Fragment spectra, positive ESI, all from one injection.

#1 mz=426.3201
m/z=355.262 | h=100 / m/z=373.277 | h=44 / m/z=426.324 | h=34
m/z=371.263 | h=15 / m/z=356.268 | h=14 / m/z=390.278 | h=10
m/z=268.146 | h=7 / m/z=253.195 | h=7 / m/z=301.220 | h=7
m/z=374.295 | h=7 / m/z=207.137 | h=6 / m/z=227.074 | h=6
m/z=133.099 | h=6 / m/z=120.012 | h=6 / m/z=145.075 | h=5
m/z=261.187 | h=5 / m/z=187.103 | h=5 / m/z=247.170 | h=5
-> [M+NH4]+ of C24H40O5; a weak lead is cholic acid, CC(CCC(=O)O)C1CCC2C3C(O)CC4CC(O)CCC4(C)C3CC(O)C12C or something close to it. Likely class: Steroids and steroid derivatives. Observed at 5.3 min.
Structure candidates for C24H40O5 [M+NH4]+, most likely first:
cholic acid, CC(CCC(=O)O)C1CCC2C3C(O)CC4CC(O)CCC4(C)C3CC(O)C12C: 0.07
1,3,12-Trihydroxycholan-24-oic acid, CC(CCC(=O)O)C1CCC2C3CCC4CC(O)CC(O)C4(C)C3CC(O)C12C: 0.03
none of these: 0.90
Annotated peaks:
426.324: C24H44NO5+ precursor
355.262: C24H35O2+ loss of H9NO3
207.137: C13H19O2+

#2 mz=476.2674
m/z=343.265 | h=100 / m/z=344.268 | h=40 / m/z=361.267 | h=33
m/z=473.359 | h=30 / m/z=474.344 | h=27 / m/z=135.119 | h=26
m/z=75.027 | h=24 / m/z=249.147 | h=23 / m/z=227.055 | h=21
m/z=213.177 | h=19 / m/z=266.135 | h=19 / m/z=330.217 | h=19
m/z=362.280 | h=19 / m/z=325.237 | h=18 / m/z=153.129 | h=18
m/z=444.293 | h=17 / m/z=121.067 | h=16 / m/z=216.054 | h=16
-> Ion formula probably C23H42NO7S+. Some main peaks are unassigned, so the spectrum may be mixed. Observed at 5.4 min.

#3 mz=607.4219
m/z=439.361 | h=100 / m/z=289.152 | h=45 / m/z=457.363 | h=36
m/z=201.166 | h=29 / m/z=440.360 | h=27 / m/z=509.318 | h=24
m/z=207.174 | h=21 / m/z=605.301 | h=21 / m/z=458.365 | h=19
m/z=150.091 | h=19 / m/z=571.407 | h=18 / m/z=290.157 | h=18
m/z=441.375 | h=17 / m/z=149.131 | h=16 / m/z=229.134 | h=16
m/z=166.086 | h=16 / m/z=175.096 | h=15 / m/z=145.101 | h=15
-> Fragments with one fitting formula: 150.091 C9H12NO+, 145.101 C11H13+. No formula scored well. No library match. Observed at 5.4 min.

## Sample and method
Organism: Mus musculus
Acquired on: maXis
Data set: CalTech murine model autism study
Keywords: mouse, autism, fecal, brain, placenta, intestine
